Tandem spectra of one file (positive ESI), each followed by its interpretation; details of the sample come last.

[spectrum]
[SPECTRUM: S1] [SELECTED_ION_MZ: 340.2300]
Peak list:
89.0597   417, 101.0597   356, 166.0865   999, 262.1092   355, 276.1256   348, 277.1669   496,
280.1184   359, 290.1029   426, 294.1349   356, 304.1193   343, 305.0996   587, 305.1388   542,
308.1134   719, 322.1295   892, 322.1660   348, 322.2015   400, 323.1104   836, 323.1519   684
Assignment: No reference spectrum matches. No confident formula. Fragments with one fitting formula: 166.0865 C9H12NO2+, 101.0597 C5H9O2+, 89.0597 C4H9O2+. Often a marker: 89.0597 (polyethylene glycol unit); isomers are possible. It comes off at 4.1 min.

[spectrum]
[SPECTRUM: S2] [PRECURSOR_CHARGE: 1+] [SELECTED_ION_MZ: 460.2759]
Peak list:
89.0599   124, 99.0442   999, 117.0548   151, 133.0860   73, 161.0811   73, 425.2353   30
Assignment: C19H42NO11+; most likely C19H38O11 as [M+NH4]+. No structure assigned. It comes off at 4.2 min.
Annotated peaks: 161.0811 C7H13O4+; 133.0860 C6H13O3+; 117.0548 C5H9O3+; 99.0442 C5H7O2+; 89.0599 C4H9O2+
Candidates for C19H38O11 [M+NH4]+, with the chance of each: O=C(O)CCOCCOCCOCCOCCOCCOCCOCCOCCO, p=30%; O=C(CCOCCOCCOCCOCCOCCOCCOCCO)OCCO (in silico), p=8%; not listed, p=62%

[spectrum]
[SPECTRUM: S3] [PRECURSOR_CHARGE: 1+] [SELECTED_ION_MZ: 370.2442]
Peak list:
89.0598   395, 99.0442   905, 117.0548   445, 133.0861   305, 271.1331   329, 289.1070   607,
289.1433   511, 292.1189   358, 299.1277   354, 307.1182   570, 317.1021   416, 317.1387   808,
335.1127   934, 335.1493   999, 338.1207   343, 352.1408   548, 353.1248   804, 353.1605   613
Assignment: Composition C16H36NO8+; not identified further. This scan alone may not settle the call. Some main peaks are unassigned, so the spectrum may be mixed. It comes off at 4.2 min.

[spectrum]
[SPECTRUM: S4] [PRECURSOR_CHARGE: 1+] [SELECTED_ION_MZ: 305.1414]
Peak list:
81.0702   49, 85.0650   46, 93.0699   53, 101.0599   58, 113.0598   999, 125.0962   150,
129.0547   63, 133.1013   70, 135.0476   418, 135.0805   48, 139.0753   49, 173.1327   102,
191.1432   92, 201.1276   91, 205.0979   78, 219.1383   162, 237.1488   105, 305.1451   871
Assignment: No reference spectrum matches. Candidate ion formulas, none certain: C14H25O5S+ (96% of fragment height). Fragments with one fitting formula: 173.1327 C13H17+, 133.1013 C10H13+, 129.0547 C6H9O3+, 125.0962 C8H13O+, 113.0598 C6H9O2+, 101.0599 C5H9O2+, 93.0699 C7H9+. It comes off at 4.2 min.

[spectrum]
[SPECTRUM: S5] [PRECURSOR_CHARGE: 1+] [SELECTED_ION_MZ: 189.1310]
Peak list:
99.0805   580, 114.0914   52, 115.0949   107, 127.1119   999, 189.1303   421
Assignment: C10H21OS+; most likely C10H21OS as [M]+. No structure assigned. It comes off at 4.2 min.
Annotated peaks: 189.1303 C10H21OS+ (precursor); 127.1119 C8H15O+ (loss of C2H6S); 99.0805 C6H11O+ (loss of C4H10S)
Candidates for C10H21OS [M]+, with the chance of each: CCCCCC(=O)CC[S+](C)C (in silico), p=15%; not listed, p=85%

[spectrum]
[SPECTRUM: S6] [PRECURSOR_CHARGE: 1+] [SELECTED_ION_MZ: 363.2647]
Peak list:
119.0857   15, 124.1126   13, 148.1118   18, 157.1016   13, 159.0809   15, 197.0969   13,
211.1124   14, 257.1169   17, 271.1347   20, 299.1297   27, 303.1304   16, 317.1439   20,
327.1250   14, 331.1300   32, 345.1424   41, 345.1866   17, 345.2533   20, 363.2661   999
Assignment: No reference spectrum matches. No confident formula. Precursor loses H2O to 345.2533. Fragments with one fitting formula: 157.1016 C12H13+, 148.1118 C10H14N+, 124.1126 C8H14N+, 119.0857 C9H11+. It comes off at 4.2 min.

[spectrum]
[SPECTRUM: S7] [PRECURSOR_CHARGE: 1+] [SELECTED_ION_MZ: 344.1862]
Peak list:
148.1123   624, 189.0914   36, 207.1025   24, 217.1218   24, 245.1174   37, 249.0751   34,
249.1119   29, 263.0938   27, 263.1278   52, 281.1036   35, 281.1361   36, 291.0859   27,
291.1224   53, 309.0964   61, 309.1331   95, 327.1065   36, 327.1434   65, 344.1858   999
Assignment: Ion formula probably C20H26NO4+. It comes off at 4.2 min.
Annotated peaks: 344.1858 C20H26NO4+ (precursor); 263.1278 C15H19O4+ (loss of C5H7N); 249.1119 C14H17O4+ (loss of C6H9N); 245.1174 C15H17O3+ (loss of C5H9NO); 189.0914 C12H13O2+ (loss of C8H13NO2); 148.1123 C10H14N+ (loss of C10H12O4)

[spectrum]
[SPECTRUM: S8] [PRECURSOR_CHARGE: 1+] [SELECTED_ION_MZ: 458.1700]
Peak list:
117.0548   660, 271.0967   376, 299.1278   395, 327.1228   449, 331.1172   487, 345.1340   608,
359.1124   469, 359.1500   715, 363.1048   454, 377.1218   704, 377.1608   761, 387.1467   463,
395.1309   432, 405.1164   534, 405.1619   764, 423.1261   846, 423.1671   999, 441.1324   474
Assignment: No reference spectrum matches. No confident formula. Fragments with one fitting formula: 117.0548 C5H9O3+. It comes off at 4.2 min.

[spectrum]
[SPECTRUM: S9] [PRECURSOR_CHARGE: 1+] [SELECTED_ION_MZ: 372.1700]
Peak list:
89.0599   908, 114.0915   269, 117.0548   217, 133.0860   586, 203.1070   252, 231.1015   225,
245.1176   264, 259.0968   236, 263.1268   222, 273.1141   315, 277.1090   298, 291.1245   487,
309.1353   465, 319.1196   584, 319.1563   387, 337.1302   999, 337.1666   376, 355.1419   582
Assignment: Likely calcium adduct ion: CaC16H30NO6+. It comes off at 4.2 min.

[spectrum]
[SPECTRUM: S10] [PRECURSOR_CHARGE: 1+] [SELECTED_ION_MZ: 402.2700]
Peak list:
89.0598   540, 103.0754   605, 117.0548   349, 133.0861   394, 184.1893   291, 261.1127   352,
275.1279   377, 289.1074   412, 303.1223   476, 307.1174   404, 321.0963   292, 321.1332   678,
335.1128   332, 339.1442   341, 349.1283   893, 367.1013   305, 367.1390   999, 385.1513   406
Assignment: Composition C17H40NO9+; not identified further. Some main peaks are unassigned, so the spectrum may be mixed. It comes off at 4.2 min.

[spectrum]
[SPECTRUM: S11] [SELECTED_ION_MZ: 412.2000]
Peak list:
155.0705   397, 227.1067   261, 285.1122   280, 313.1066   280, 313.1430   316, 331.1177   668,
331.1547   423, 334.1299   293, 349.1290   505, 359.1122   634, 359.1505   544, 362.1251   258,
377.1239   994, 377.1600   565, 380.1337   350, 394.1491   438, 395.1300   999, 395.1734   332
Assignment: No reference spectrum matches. No confident formula. Precursor loses NH3 to 395.1734. Fragments with one fitting formula: 155.0705 C8H11O3+. It comes off at 4.2 min.

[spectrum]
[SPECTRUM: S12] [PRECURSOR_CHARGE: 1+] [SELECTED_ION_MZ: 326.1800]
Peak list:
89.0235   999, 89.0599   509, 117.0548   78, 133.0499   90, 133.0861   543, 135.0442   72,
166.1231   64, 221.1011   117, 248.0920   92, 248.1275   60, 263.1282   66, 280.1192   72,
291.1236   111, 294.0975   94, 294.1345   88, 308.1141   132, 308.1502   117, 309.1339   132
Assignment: [M+NH4]+ of C13H24O8; best candidate, uncertain: 1,3,6,9,12,15,18-heptaoxacycloicosan-2-one, O=C1OCCOCCOCCOCCOCCOCCO1. This scan alone may not settle the call. It comes off at 4.3 min.
Annotated peaks: 166.1231 C10H16NO+ (loss of C3H12O7); 135.0442 C8H7O2+ (loss of C5H21NO6); 133.0861 C6H13O3+ (loss of C7H15NO5); 133.0499 C5H9O4+ (loss of C8H19NO4); 117.0548 C5H9O3+; 89.0599 C4H9O2+; 89.0235 C3H5O3+
Candidates for C13H24O8 [M+NH4]+, with the chance of each: 1,3,6,9,12,15,18-heptaoxacycloicosan-2-one, O=C1OCCOCCOCCOCCOCCOCCO1, p=60%; not listed, p=40%

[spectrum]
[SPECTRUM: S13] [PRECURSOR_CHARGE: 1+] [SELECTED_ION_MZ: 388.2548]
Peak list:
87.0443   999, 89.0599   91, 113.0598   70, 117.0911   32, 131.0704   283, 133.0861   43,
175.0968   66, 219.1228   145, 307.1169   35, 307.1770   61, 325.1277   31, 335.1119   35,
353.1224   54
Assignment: [M+NH4]+ of C16H34O9; best candidate, uncertain: Octaethylene glycol, OCCOCCOCCOCCOCCOCCOCCOCCO. It comes off at 4.3 min.
Annotated peaks: 175.0968 C8H15O4+; 133.0861 C6H13O3+; 131.0704 C6H11O3+; 113.0598 C6H9O2+; 89.0599 C4H9O2+; 87.0443 C4H7O2+
Candidates for C16H34O9 [M+NH4]+, with the chance of each: Octaethylene glycol, OCCOCCOCCOCCOCCOCCOCCOCCO, p=56%; not listed, p=44%

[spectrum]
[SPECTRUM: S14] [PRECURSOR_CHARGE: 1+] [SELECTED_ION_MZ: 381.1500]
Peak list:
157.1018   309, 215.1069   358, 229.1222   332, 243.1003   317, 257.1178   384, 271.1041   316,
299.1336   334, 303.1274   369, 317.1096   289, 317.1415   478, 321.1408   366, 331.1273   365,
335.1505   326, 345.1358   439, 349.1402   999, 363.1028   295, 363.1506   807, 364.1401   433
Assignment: Likely calcium adduct ion: CaC14H31NO6S+. It comes off at 4.3 min.

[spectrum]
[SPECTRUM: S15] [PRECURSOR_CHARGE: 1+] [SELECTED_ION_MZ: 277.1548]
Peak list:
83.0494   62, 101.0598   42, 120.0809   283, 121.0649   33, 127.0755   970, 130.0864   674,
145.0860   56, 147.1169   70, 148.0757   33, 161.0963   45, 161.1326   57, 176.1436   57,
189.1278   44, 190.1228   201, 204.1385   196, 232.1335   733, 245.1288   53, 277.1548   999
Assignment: Ion formula probably C15H21N2O3+. This scan alone may not settle the call. It comes off at 4.3 min.
Annotated peaks: 277.1548 C15H21N2O3+ (precursor); 245.1288 C14H17N2O2+ (loss of CH4O); 232.1335 C14H18NO2+ (loss of CH3NO); 204.1385 C13H18NO+ (loss of C2H3NO2); 190.1228 C12H16NO+ (loss of C3H5NO2); 189.1278 C13H17O+ (loss of C2H4N2O2); 176.1436 C12H18N+ (loss of C3H3NO3); 161.1326 C12H17+ (loss of C3H4N2O3); 161.0963 C11H13O+ (loss of C4H8N2O2); 147.1169 C11H15+ (loss of C4H6N2O3); 145.0860 C7H13O3+ (loss of C8H8N2); 130.0864 C6H12NO2+ (loss of C9H9NO); 127.0755 C7H11O2+ (loss of C8H10N2O); 120.0809 C8H10N+ (loss of C7H11NO3); 101.0598 C5H9O2+ (loss of C10H12N2O); 83.0494 C5H7O+ (loss of C10H14N2O2)

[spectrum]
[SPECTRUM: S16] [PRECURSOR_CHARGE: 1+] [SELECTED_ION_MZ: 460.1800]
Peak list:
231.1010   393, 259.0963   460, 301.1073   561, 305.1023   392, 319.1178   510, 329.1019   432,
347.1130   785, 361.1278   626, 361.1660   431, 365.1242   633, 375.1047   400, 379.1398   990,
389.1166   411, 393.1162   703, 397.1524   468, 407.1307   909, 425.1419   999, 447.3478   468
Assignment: Composition C20H30NO11+; not identified further. It comes off at 4.4 min.
Annotated peaks: 379.1398 C19H23O8+ (loss of CH7NO3); 365.1242 C18H21O8+ (loss of C2H9NO3); 361.1278 C19H21O7+ (loss of CH9NO4); 347.1130 C18H19O7+ (loss of C2H11NO4); 329.1019 C18H17O6+ (loss of C2H13NO5); 319.1178 C17H19O6+ (loss of C3H11NO5); 301.1073 C17H17O5+ (loss of C3H13NO6); 231.1010 C14H15O3+

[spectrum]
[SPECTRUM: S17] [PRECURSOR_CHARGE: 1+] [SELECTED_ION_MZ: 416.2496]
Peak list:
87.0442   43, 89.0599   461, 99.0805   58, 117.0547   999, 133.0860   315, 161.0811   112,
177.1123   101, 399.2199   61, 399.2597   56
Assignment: [M+NH4]+ of C17H34O10; a weak lead is COC(=O)COCCOCCOCCOCCOCCOCCOCCO or something close to it. It comes off at 4.4 min.
Annotated peaks: 177.1123 C8H17O4+; 161.0811 C7H13O4+; 133.0860 C6H13O3+; 117.0547 C5H9O3+; 99.0805 C6H11O+; 89.0599 C4H9O2+; 87.0442 C4H7O2+
Candidates for C17H34O10 [M+NH4]+, with the chance of each: COC(=O)COCCOCCOCCOCCOCCOCCOCCO, p=38%; not listed, p=62%

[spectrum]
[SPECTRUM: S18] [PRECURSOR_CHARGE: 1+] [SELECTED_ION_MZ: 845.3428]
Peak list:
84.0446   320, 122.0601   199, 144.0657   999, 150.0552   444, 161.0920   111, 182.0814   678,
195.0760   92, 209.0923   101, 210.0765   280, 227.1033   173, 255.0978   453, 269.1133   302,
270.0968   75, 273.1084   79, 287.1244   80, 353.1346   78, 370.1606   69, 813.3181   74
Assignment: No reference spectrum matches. No confident formula. Fragments with one fitting formula: 161.0920 C6H13N2O3+, 144.0657 C6H10NO3+, 122.0601 C7H8NO+, 84.0446 C4H6NO+. Often a marker: 84.0446 (glutamate or glutamine fragment); isomers are possible. It comes off at 4.4 min.

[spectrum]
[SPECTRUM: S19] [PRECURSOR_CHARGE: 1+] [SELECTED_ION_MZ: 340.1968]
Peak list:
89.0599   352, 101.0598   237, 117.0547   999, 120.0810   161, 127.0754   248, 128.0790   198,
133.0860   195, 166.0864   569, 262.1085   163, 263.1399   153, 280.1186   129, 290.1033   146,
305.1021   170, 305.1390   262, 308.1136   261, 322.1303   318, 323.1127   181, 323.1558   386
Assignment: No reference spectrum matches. No confident formula. Fragments with one fitting formula: 133.0860 C6H13O3+, 127.0754 C7H11O2+, 120.0810 C8H10N+, 117.0547 C5H9O3+, 101.0598 C5H9O2+, 89.0599 C4H9O2+. Often a marker: 133.0860 (polyethylene glycol unit), 120.0810 (phenylalanine immonium), 89.0599 (polyethylene glycol unit); isomers are possible. It comes off at 4.4 min.

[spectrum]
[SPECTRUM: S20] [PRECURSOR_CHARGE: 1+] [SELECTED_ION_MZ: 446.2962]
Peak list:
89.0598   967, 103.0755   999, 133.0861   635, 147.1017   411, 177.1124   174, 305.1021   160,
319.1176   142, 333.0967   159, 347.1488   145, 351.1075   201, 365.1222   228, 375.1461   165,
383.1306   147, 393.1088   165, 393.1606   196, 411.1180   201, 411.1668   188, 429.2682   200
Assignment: C19H44NO10+; most likely C19H40O10 as [M+NH4]+. No structure assigned. It comes off at 4.5 min.

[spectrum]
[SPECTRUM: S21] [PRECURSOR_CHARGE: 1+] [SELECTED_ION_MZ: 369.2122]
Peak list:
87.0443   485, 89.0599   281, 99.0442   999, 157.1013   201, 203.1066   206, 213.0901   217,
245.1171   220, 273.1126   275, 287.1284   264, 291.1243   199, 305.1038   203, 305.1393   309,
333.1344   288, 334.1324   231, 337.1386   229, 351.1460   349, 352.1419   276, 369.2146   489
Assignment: C16H33O9+; most likely C16H32O9 as [M+H]+. No structure assigned. It comes off at 4.5 min.

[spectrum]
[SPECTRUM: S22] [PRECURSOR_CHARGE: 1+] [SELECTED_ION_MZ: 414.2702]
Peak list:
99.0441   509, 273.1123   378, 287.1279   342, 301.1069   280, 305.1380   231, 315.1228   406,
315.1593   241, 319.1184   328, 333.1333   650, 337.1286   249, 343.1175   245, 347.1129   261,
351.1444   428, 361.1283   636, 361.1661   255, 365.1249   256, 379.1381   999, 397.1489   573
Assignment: Composition C18H40NO9+; not identified further. This scan alone may not settle the call. Some main peaks are unassigned, so the spectrum may be mixed. It comes off at 4.5 min.

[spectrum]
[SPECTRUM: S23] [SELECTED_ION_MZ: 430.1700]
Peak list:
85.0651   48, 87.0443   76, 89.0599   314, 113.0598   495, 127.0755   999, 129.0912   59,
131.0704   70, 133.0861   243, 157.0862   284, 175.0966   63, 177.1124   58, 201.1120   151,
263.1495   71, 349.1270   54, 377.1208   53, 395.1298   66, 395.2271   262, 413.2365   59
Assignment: C19H28NO10+; most likely C19H24O10 as [M+NH4]+. No structure assigned. It comes off at 4.5 min.
Annotated peaks: 263.1495 C12H23O6+ (loss of C7H5NO4); 201.1120 C10H17O4+; 177.1124 C8H17O4+; 175.0966 C8H15O4+; 157.0862 C8H13O3+; 133.0861 C6H13O3+; 131.0704 C6H11O3+; 129.0912 C7H13O2+; 127.0755 C7H11O2+; 113.0598 C6H9O2+; 89.0599 C4H9O2+; 87.0443 C4H7O2+; 85.0651 C5H9O+

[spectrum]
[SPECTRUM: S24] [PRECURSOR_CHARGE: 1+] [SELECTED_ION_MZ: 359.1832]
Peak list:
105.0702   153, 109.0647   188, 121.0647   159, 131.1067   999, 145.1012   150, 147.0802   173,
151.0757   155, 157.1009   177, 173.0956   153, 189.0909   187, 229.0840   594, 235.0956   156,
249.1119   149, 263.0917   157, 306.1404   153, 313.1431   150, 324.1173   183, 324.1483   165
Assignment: Ion formula probably C19H28NaO5+. This scan alone may not settle the call. It comes off at 4.5 min.
Annotated peaks: 249.1119 C14H17O4+ (loss of C5H11NaO); 229.0840 C12H14NaO3+ (loss of C7H14O2); 189.0909 C12H13O2+ (loss of C7H15NaO3); 173.0956 C12H13O+ (loss of C7H15NaO4); 157.1009 C12H13+; 151.0757 C9H11O2+; 147.0802 C10H11O+; 145.1012 C11H13+; 131.1067 C7H15O2+; 121.0647 C8H9O+; 109.0647 C7H9O+; 105.0702 C8H9+

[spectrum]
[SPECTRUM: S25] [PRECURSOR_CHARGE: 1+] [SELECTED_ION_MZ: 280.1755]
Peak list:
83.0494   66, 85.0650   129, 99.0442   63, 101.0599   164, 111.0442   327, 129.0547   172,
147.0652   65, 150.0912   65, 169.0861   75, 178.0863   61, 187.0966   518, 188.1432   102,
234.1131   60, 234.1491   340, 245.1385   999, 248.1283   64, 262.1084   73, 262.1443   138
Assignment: Likely magnesium adduct ion: MgC14H26NO3+. It comes off at 4.5 min.

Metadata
Source given for the study: environmental samples
Mass spectrometer: Q Exactive
Study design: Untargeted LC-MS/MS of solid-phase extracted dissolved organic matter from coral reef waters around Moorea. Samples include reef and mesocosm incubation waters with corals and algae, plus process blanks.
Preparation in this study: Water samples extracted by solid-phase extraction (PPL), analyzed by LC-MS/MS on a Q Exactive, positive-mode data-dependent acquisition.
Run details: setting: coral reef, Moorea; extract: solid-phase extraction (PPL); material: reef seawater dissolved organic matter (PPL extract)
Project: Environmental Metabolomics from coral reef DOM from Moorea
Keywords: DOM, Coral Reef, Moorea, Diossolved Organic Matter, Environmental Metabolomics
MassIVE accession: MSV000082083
